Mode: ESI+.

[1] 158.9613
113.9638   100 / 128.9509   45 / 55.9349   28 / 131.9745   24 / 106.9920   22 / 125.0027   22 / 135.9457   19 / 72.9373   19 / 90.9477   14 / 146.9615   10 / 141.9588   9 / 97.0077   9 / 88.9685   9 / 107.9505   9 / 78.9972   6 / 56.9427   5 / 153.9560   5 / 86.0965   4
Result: Reads as inorganic or metal-containing ion. Estimated probability 0.80. Retention time: 1.9 min.

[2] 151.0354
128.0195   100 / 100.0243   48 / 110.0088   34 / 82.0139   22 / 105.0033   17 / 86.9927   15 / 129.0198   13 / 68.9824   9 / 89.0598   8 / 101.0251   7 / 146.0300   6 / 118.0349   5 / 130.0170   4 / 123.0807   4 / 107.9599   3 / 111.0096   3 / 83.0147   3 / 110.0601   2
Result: Reads as magnesium adduct ion (MgC5H7N2O2+). Estimated probability 0.79. Retention time: 1.8 min.

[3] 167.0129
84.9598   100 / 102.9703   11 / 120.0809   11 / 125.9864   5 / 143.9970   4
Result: Reads as calcium adduct ion (CaC5H7N2O2+). Estimated probability 0.86. Retention time: 1.7 min.

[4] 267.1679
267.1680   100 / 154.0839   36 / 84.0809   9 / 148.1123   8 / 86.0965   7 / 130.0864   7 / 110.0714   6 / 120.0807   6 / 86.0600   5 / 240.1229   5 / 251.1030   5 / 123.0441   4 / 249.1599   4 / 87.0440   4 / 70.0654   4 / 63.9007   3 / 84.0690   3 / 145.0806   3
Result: Tentatively Leucylleucine, CC(C)CC(N)C(=O)NC(CC(C)C)C(=O)O or a related isomer (C12H24N2O3, [M+Na]+). Estimated probability 0.53. Retention time: 1.7 min.
Fragment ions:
  70.0654 C4H8N+ (loss of C8H16NNaO3)
  84.0809 C5H10N+ (loss of C7H14NNaO3)
  86.0600 C4H8NO+ (loss of C8H16NNaO2)
  86.0965 C5H12N+ (loss of C7H12NNaO3)
  87.0440 C4H7O2+ (loss of C8H17N2NaO)
  120.0807 C8H10N+ (loss of C4H14NNaO3)
  123.0441 C7H7O2+ (loss of C5H17N2NaO)
  130.0864 C6H12NO2+ (loss of C6H12NNaO)
  148.1123 C10H14N+ (loss of C2H10NNaO3)
  154.0839 C6H13NNaO2+ (loss of C6H11NO)
  267.1680 C12H24N2NaO3+ (precursor)
Candidates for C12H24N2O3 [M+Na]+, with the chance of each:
  0.22 Leucylleucine, CC(C)CC(N)C(=O)NC(CC(C)C)C(=O)O
  0.09 Isoleucylisoleucine, CCC(C)C(N)C(=O)NC(C(=O)O)C(C)CC
  0.09 H-Ile-Leu-OH, CCC(C)C(N)C(=O)NC(CC(C)C)C(=O)O
  0.04 H-Leu-Ile-OH, CCC(C)C(NC(=O)C(N)CC(C)C)C(=O)O
  0.56 other

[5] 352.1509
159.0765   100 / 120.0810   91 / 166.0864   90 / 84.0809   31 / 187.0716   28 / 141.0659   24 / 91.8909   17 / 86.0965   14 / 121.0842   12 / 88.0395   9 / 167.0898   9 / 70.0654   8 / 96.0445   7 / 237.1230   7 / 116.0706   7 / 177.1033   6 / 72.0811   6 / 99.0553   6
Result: Tentatively Asp-Ala-Phe, CC(NC(=O)C(N)CC(=O)O)C(=O)NC(Cc1ccccc1)C(=O)O or a related isomer (C16H21N3O6, [M+H]+). Estimated probability 0.65. Retention time: 1.8 min.
Fragment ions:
  70.0654 C4H8N+
  72.0811 C4H10N+
  84.0809 C5H10N+
  86.0965 C5H12N+
  88.0395 C3H6NO2+
  96.0445 C5H6NO+
  99.0553 C4H7N2O+
  116.0706 C5H10NO2+
  120.0810 C8H10N+
  141.0659 C6H9N2O2+
  159.0765 C6H11N2O3+ (loss of C10H11NO3)
  166.0864 C9H12NO2+ (loss of C7H10N2O4)
  177.1033 C10H13N2O+ (loss of C6H9NO5)
  187.0716 C7H11N2O4+ (loss of C9H11NO2)
  237.1230 C12H17N2O3+ (loss of C4H5NO3)
Candidates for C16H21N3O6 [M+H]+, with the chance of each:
  0.65 Asp-Ala-Phe, CC(NC(=O)C(N)CC(=O)O)C(=O)NC(Cc1ccccc1)C(=O)O
  0.35 other

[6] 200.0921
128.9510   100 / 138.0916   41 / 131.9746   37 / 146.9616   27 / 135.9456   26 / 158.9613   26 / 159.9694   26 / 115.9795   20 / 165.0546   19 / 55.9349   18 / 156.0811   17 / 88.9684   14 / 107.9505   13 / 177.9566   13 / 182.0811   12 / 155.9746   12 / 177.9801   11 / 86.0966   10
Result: Tentative composition C9H14NO4+. The call may need more than this one scan. Some main peaks are unassigned, so the spectrum may be mixed. Retention time: 1.8 min.

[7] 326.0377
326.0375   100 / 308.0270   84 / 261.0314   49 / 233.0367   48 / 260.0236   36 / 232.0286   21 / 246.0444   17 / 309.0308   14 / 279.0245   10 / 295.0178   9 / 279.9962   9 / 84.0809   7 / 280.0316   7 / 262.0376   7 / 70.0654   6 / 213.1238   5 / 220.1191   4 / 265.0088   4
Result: Likely Urothion, CSc1c(C(O)CO)sc2nc3nc(N)[nH]c(=O)c3nc12 (C11H11N5O3S2, [M+H]+). Likely class: Pteridines and derivatives. Estimated probability 0.77. Retention time: 1.6 min.
Fragment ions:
  70.0654 C4H8N+
  232.0286 C9H6N5OS+ (loss of C2H6O2S)
  233.0367 C9H7N5OS+•
  246.0444 C10H8N5OS+ (loss of CH4O2S)
  260.0236 C10H6N5O2S+ (loss of CH6OS)
  261.0314 C10H7N5O2S+•
  279.0245 C10H9N5OS2+•
  279.9962 C9H6N5O2S2+ (loss of C2H6O)
  280.0316 C10H10N5OS2+ (loss of CH2O2)
  308.0270 C11H10N5O2S2+ (loss of H2O)
  326.0375 C11H12N5O3S2+ (precursor)
Candidates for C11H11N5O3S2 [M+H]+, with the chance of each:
  0.77 Urothion, CSc1c(C(O)CO)sc2nc3nc(N)[nH]c(=O)c3nc12
  0.23 other

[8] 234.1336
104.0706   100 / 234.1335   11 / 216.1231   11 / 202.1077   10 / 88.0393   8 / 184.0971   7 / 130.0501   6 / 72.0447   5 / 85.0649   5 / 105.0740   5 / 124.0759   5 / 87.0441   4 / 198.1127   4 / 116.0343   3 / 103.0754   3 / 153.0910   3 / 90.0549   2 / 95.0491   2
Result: [M+H]+ of C10H19NO5; best candidate, uncertain: Methyl pantothenate, COC(=O)CCNC(=O)C(O)C(C)(C)CO. Likely class: Carboxylic acids and derivatives. Estimated probability 0.65. Retention time: 1.9 min.
Fragment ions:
  72.0447 C3H6NO+ (loss of C7H14O4)
  85.0649 C5H9O+ (loss of C5H11NO4)
  87.0441 C4H7O2+ (loss of C6H13NO3)
  88.0393 C3H6NO2+ (loss of C7H14O3)
  104.0706 C4H10NO2+ (loss of C6H10O3)
  124.0759 C7H10NO+ (loss of C3H10O4)
  130.0501 C5H8NO3+ (loss of C5H12O2)
  184.0971 C9H14NO3+ (loss of CH6O2)
  202.1077 C9H16NO4+ (loss of CH4O)
  216.1231 C10H18NO4+ (loss of H2O)
  234.1335 C10H20NO5+ (precursor)
Candidates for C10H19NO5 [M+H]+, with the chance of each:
  0.65 Methyl pantothenate, COC(=O)CCNC(=O)C(O)C(C)(C)CO
  0.35 other

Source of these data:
Species: Homo sapiens
Acquired on: Q Exactive
Preparation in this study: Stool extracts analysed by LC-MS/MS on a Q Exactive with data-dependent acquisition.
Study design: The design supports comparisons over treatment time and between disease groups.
Time: week 3
Material: feces
Clinical group: Crohn's disease
Title: Untargeted Metabolomics Samples UCSD
Accession: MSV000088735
